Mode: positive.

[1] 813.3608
111.117 2
151.001 53
169.009 3
257.028 24
267.270 3
341.308 6
347.293 8
383.318 11 C23H43O4+
384.324 4
409.293 3
411.310 3
431.281 4 C26H39O5+
437.291 24 C25H41O6+
438.296 4
455.299 3
459.273 50
460.274 12
461.276 4
477.285 49
478.288 17
479.288 2
497.314 3
519.293 44
520.296 16
579.314 100
580.319 34
581.320 5
813.352 96 precursor
-> Tentatively CCCCCCCCCCCCCCCCCC(=O)OCC(COC(=O)C(OC(C)=O)C(OC(C)=O)C(=O)O)OC(=O)C(OC(C)=O)C(OC(C)=O)C(=O)O or a related isomer (C37H58O18, [M+Na]+). (p = 0.56). RT 8.3 min.
Structure candidates for C37H58O18 [M+Na]+, most likely first: 56% CCCCCCCCCCCCCCCCCC(=O)OCC(COC(=O)C(OC(C)=O)C(OC(C)=O)C(=O)O)OC(=O)C(OC(C)=O)C(OC(C)=O)C(=O)O; 44% other

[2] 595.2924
109.100 7
112.996 6
203.050 12 C6H12NaO6+
265.009 27
283.020 84
283.130 6
310.203 6
313.275 59 C19H37O3+
314.279 20
415.222 43 C19H37NaO6P+
416.218 7
433.228 14 C19H39NaO7P+
434.230 7
550.970 6
573.325 6
592.395 7
595.285 100 precursor
-> Likely the lipid LPI 16:0 (C25H49O12P, [M+Na]+). (p = 0.81). RT 6.3 min.

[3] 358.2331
105.072 4
119.084 4 C9H11+
161.134 4
237.144 4
342.194 46 C23H24N3+
343.200 13
358.228 100 precursor
-> [M]+ of C24H28N3; best candidate, uncertain: CNc1ccc(C(=C2C=CC(=[N+](C)C)C=C2)c2ccc(N(C)C)cc2)cc1. Likely class: Benzene and substituted derivatives. (p = 0.59). RT 5.6 min.
Structure candidates for C24H28N3 [M]+, most likely first: 59% CNc1ccc(C(=C2C=CC(=[N+](C)C)C=C2)c2ccc(N(C)C)cc2)cc1; 41% other

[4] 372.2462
58.962 4
85.029 7
95.087 4 C7H11+
107.085 9 C8H11+
121.102 3 C9H13+
135.120 3
149.130 3 C11H17+
161.133 4 C12H17+
173.129 4
221.158 4
229.930 3
258.089 3
329.186 4
356.212 42 C24H26N3+
357.219 16
360.185 3
372.244 100 precursor
-> Tentatively Gentian violet cation, CN(C)c1ccc(C(=C2C=CC(=[N+](C)C)C=C2)c2ccc(N(C)C)cc2)cc1 or a related isomer (C25H30N3, [M]+). (p = 0.58). RT 5.9 min.
Structure candidates, most likely first: 45% Gentian violet cation, CN(C)c1ccc(C(=C2C=CC(=[N+](C)C)C=C2)c2ccc(N(C)C)cc2)cc1 as [M]+; 6% C=C1C2=CCCC=C2N(C)C2=C1C(=C)N(c1ccc(C)cc1)C(CC(C)C)=N2 as [M+H]+; 49% other

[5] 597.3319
257.025 14
331.057 7
341.308 25
342.314 11
493.307 5 C26H46NaO7+
509.309 19
510.313 7
555.311 22 C27H48NaO10+
556.311 11
597.325 100 precursor
-> Likely formula C29H50O11 ([M+Na]+, ion C29H50NaO11+). (p = 0.97). RT 8.6 min.
Structure candidates for C29H50O11 [M+Na]+, most likely first: 27% CCCCCCCCCCCCCCCCCC(=O)OCC(O)COC(=O)C(OC(C)=O)C(OC(C)=O)C(=O)O; 10% CCCCCCCCCCCCCCCCCC(=O)OCC(O)COC(=O)C(OC(C)=O)C(OCC=O)C(=O)O; 6% CCCCCCCCCCCCCCCCCC(=O)OCC(CO)OC(=O)C(OC(C)=O)C(OC(C)=O)C(=O)O; 57% other

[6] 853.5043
127.039 4
169.050 5 C8H9O4+
187.061 21 C8H11O5+
233.191 2
247.080 11 C10H15O7+
337.231 5
338.245 4
437.194 100 C26H29O6+
438.196 22
439.200 9
457.375 3
479.228 3
677.780 3
685.319 3
790.182 3
-> Likely formula C45H72O15 ([M+H]+, ion C45H73O15+). Likely class: Prenol lipids. (p = 0.81). RT 5.8 min.

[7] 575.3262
73.028 4 C3H5O2+
80.057 5
89.061 5
102.068 4
133.086 15
142.941 3
177.114 5
183.093 3 C12H11N2+
188.103 3 C7H14N3O3+
189.044 3
192.098 4 C6H14N3O4+
243.094 3 C10H15N2O5+
270.062 3
288.156 3
349.184 4 C17H25N4O4+
356.269 10 C22H34N3O+
401.281 3
442.812 4
573.314 9
575.318 100
-> Ion formula probably C33H43N4O5+. This ion alone may not settle the call. (p = 0.65). RT 4.8 min.

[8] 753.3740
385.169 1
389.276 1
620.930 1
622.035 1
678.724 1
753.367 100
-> Ion formula probably C36H58NaO15+. This ion alone may not settle the call. RT 4.4 min.

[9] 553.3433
73.032 7
87.044 6 C4H7O2+
89.062 12
95.086 7 C7H11+
102.066 6
124.081 5
133.088 8
142.939 13
151.116 6
159.119 7
184.072 6
199.147 6 C15H19+
210.119 6
213.163 5 C16H21+
309.256 5 C23H33+
319.240 7
321.264 5 C17H37O5+
322.268 5
335.727 5
337.252 50
338.255 14
339.265 9 C24H35O+
355.264 100 C24H35O2+
356.268 24
357.259 4
373.274 36 C24H37O3+
374.277 18
391.286 6 C24H39O4+
-> Ion formula probably C30H49O9+. Likely class: Steroids and steroid derivatives. (p = 0.52). RT 4.8 min.

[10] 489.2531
81.071 5 C6H9+
95.086 6 C7H11+
107.085 4 C8H11+
131.090 4
132.102 5
139.005 4
173.131 6 C13H17+
189.159 4
193.123 8 C12H17O2+
197.133 6 C15H17+
217.119 11 C14H17O2+
218.072 4
218.127 5
231.142 6
233.115 5 C14H17O3+
257.151 7 C17H21O2+
258.160 4
269.148 4
283.164 5 C19H23O2+
285.111 4 C17H17O4+
313.216 100 C21H29O2+
314.219 20
323.204 6 C15H31O7+
324.206 4
325.211 6 C22H29O2+
337.214 7 C23H29O2+
349.844 4
489.260 4
-> Ion formula probably C27H37O8+. A better scan would help confirm this. (p = 0.71). RT 5.5 min.

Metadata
Species: Homo sapiens
MS platform: maXis
Preparation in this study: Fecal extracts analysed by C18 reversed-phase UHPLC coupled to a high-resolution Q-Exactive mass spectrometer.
Study design: Untargeted metabolomics of human fecal samples from people with inflammatory bowel disease (Crohn's disease, ulcerative colitis) and healthy people, to relate metabolite profiles to disease group and severity. Runs include extraction blanks, no-injection blanks and standard mixes.
Sample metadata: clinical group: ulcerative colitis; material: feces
Dataset: IBD Severity Part 2 Human Samples
